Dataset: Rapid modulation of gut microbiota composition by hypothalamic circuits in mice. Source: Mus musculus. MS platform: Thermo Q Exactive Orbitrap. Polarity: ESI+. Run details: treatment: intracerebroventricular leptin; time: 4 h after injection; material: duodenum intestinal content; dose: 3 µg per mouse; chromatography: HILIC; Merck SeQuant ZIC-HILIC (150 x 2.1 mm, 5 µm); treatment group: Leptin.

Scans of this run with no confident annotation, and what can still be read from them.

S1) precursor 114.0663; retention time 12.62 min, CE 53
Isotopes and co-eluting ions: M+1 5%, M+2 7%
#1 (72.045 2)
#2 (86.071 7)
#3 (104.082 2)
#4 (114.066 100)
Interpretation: Likely Creatinine, CN1CC(=O)NC1=N (C4H7N3O, [M+H]+). Estimated probability 0.71.
Structure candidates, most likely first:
- Creatinine, CN1CC(=O)NC1=N as [M+H]+, p=71%
- Creatine, CN(CC(=O)O)C(=N)N as [M+H-H2O]+, p=5%
- something else, p=24%
Peaks:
- 114.066 precursor
- 86.071 C3H8N3+ loss of CO
- 72.045 C3H6NO+ loss of CH2N2

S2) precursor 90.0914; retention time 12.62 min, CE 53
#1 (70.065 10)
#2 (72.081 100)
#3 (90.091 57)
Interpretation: Likely Dimethylethanolamine, CN(C)CCO (C4H11NO, [M+H]+). Estimated probability 0.77. The spectrum may be mixed.
Structure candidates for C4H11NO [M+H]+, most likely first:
- Dimethylethanolamine, CN(C)CCO, p=77%
- something else, p=23%
Peaks:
- 90.091 precursor
- 72.081 C4H10N+ loss of H2O

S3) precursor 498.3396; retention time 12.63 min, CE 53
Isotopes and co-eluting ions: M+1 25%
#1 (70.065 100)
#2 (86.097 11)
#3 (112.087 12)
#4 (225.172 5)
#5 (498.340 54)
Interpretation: Best ion formula, uncertain: C23H44N7O5+. Estimated probability 0.88.
Peaks:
- 498.340 precursor
- 225.172 C11H21N4O+
- 112.087 C5H10N3+
- 86.097 C5H12N+
- 70.065 C4H8N+

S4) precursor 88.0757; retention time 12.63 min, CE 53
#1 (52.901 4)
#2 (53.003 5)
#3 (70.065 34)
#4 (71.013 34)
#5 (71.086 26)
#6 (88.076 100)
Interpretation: Likely formula C4H9NO ([M+H]+, ion C4H10NO+). The spectrum may be mixed.

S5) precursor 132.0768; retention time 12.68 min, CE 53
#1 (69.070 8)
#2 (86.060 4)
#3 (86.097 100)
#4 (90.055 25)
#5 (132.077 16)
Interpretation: The ion is C4H10N3O2+. Some main peaks are unassigned, so the spectrum may be mixed. The spectrum may be mixed.

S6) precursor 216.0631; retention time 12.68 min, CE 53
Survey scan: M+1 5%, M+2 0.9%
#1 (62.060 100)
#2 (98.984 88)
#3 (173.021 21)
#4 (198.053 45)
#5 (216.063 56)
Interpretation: Likely glycerol-3-phosphoethanolamine, NCCOP(=O)(O)OCC(O)CO (C5H14NO6P, [M+H]+). Likely class: Glycerophospholipids. Estimated probability 0.87.
Structure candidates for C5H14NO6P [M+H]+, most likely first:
- glycerol-3-phosphoethanolamine, NCCOP(=O)(O)OCC(O)CO, p=87%
- something else, p=13%
Peaks:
- 216.063 precursor
- 198.053 C5H13NO5P+ loss of H2O
- 173.021 C3H10O6P+ loss of C2H5N
- 98.984 H4O4P+
- 62.060 C2H8NO+

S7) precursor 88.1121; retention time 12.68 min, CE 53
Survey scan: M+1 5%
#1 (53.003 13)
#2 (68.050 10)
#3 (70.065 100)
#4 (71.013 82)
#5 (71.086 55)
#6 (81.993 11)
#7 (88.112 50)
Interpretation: The ion is C5H14N+.

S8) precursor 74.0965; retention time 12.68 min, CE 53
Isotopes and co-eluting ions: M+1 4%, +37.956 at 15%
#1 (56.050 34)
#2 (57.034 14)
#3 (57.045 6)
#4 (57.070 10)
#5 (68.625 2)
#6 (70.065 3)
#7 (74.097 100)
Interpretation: Best ion formula, uncertain: C4H12N+.
